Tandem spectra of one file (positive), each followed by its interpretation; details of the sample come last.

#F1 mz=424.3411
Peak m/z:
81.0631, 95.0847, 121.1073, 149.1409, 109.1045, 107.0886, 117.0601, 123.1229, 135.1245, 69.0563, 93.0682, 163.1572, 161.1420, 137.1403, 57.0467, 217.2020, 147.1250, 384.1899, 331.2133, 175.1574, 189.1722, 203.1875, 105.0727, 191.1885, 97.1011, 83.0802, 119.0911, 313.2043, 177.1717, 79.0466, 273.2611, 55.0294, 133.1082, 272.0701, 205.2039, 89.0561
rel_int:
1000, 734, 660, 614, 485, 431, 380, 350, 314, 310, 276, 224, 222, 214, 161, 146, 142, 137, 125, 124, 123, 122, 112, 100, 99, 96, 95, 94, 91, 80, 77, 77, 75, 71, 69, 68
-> The ion is C25H46NO4+. Much of the strong signal is not assigned to this ion. RT 607 s.

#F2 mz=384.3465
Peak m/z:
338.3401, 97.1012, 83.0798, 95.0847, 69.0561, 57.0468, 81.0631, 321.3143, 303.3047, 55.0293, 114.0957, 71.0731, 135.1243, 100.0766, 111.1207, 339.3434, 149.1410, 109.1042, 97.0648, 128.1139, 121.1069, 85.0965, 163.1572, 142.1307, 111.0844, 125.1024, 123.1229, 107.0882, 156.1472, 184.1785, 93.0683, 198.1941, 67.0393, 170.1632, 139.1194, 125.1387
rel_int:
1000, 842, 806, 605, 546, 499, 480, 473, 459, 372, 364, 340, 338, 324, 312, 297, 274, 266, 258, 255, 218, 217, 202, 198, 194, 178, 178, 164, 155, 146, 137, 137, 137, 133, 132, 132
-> The ion is C23H46NO3+. Much of the strong signal is not assigned to this ion. RT 609 s.

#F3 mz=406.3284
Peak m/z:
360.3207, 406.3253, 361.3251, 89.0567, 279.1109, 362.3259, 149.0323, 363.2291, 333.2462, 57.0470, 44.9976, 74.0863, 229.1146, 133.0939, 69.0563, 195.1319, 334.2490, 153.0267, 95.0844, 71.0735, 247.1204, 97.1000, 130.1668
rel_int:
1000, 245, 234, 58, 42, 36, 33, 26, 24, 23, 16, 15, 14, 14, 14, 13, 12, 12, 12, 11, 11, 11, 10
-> The ion is C23H45NNaO3+. Another ion of the same compound would help confirm this. RT 615 s.

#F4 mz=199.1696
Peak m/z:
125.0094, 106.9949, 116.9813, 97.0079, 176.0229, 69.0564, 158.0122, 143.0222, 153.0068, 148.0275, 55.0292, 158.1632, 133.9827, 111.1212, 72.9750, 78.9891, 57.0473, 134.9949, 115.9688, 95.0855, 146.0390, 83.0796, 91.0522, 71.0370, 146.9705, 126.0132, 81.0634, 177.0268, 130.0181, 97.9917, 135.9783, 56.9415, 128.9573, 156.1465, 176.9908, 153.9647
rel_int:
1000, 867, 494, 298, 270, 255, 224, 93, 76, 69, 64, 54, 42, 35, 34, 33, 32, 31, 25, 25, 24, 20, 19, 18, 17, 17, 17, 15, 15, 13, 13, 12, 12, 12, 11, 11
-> Ion formula probably C12H23O2+. This scan alone may not settle the call. Much of the strong signal is not assigned to this ion. RT 560 s.

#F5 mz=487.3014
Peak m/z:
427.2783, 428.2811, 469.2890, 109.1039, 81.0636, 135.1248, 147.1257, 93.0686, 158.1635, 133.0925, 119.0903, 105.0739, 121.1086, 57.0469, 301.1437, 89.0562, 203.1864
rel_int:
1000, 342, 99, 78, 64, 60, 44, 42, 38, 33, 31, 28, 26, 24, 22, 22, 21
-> Ion formula probably C27H44NaO6+. This scan alone may not settle the call. RT 570 s.

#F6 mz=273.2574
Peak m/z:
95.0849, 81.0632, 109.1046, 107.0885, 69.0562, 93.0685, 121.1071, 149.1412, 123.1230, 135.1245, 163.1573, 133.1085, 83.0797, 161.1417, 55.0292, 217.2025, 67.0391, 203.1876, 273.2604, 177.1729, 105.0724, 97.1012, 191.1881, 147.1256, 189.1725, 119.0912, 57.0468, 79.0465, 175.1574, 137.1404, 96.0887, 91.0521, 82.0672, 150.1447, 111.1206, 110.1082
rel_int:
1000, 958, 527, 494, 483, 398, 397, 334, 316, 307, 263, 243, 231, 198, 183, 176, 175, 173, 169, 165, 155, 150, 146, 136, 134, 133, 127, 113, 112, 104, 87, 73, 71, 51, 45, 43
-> Ion formula probably C20H33+. Much of the strong signal is not assigned to this ion. RT 576 s.

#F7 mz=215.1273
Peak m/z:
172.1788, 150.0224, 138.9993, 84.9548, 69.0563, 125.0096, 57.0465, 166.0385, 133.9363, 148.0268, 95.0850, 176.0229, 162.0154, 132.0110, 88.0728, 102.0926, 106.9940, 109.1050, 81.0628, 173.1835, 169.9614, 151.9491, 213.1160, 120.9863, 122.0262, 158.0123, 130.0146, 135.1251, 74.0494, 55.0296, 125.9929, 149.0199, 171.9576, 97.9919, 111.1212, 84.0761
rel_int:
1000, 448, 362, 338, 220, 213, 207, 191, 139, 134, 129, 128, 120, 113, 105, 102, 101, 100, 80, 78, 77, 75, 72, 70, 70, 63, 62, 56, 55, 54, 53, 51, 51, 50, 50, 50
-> By mass alone: 55.0296 C2H3N2+. RT 589 s.

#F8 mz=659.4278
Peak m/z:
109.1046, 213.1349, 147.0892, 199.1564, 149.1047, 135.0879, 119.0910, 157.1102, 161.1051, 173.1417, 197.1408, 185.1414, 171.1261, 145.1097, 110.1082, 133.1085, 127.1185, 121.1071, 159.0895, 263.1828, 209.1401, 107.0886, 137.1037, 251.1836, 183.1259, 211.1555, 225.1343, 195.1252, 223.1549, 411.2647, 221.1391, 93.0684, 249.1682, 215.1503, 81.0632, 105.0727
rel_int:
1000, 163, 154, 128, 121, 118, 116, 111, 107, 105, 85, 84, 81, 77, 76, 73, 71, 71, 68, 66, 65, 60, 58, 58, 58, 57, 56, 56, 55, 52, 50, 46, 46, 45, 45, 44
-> The ion is C42H59O6+. This scan alone may not settle the call. Much of the strong signal is not assigned to this ion. RT 593 s.

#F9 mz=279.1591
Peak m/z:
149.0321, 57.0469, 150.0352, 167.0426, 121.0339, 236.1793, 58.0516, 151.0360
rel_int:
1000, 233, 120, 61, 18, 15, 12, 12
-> Ion formula probably C16H23O4+. This scan alone may not settle the call. Much of the strong signal is not assigned to this ion. RT 542 s.

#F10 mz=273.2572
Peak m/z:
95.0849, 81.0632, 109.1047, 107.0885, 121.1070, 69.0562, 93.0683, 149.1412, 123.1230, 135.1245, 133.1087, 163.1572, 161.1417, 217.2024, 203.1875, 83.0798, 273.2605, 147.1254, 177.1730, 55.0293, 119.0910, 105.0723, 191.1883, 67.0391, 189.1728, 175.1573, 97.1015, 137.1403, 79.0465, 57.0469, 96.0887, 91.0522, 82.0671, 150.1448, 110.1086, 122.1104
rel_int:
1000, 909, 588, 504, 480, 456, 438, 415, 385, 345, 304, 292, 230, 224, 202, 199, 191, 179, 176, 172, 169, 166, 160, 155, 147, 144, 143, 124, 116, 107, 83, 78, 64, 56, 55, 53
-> Ion formula probably C20H33+. Much of the strong signal is not assigned to this ion. RT 573 s.

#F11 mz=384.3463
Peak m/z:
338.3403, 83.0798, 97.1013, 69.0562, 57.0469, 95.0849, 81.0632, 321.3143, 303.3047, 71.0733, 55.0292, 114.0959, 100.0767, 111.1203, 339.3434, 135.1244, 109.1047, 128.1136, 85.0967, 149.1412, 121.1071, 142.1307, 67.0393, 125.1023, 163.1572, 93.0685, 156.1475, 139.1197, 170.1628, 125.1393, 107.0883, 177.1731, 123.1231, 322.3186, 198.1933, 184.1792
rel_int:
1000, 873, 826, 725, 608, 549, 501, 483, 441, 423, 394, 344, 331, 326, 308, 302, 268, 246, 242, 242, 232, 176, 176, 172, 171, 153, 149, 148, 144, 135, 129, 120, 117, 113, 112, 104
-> The ion is C23H46NO3+. Much of the strong signal is not assigned to this ion. RT 614 s.

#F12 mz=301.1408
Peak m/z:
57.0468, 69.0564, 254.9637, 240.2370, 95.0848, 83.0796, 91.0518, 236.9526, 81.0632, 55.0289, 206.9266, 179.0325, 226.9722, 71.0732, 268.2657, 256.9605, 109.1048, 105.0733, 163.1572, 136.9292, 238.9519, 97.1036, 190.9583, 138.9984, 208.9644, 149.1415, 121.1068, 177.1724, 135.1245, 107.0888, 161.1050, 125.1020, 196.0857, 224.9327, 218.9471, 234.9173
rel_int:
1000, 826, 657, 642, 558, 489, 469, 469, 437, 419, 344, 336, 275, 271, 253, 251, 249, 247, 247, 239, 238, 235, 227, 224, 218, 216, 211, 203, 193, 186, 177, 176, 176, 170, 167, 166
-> Ion formula probably C16H22NaO4+. This scan alone may not settle the call. Much of the strong signal is not assigned to this ion. RT 541 s.

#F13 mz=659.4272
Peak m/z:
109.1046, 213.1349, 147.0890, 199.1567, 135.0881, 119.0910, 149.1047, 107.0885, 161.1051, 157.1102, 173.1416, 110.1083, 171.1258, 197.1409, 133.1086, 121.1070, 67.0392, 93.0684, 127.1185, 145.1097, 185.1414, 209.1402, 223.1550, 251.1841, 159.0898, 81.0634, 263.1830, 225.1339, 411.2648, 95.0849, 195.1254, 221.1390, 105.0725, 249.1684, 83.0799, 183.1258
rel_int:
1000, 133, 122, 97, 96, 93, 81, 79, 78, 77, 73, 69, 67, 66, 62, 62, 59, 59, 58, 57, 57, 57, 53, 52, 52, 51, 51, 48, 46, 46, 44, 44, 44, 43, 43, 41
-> The ion is C42H59O6+. This scan alone may not settle the call. Much of the strong signal is not assigned to this ion. RT 596 s.

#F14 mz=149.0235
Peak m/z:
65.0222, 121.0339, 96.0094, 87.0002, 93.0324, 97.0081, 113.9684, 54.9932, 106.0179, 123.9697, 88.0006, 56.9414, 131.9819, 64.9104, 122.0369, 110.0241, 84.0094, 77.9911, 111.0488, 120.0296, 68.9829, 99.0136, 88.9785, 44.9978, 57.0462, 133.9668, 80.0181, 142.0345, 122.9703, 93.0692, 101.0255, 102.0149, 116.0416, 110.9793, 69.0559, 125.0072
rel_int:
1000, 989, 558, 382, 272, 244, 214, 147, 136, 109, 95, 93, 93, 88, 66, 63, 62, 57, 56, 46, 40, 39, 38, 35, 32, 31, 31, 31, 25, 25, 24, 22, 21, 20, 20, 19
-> Losses from the precursor: HNCO to 106.0179. RT 549 s.

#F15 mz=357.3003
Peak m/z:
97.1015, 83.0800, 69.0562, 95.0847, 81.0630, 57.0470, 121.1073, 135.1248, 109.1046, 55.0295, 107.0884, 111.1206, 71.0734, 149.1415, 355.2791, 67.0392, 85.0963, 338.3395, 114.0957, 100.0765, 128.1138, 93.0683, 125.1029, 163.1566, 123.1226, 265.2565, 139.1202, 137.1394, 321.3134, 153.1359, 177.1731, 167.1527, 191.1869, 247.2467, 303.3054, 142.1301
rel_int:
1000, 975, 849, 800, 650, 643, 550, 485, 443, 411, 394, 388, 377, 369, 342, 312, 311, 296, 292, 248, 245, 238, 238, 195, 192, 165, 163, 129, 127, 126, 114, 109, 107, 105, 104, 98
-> Ion formula probably C21H41O4+. This scan alone may not settle the call. Much of the strong signal is not assigned to this ion. RT 588 s.

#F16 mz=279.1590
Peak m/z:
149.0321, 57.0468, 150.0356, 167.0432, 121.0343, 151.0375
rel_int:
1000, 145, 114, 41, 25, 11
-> Ion formula probably C16H23O4+. This scan alone may not settle the call. Much of the strong signal is not assigned to this ion. RT 547 s.

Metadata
Source: Taonia atomaria
Mass spectrometer: LCMS-qTOF
Preparation in this study: Algal surface extracted for 5 s in methanol; analysed by LC-qTOF mass spectrometry.
Extract: methanol, 5 s surface dip
Material: algal surface extract
Project: Taonia atomaria EMPREINTES project
Tags: Seaweed Surface Metabolomics
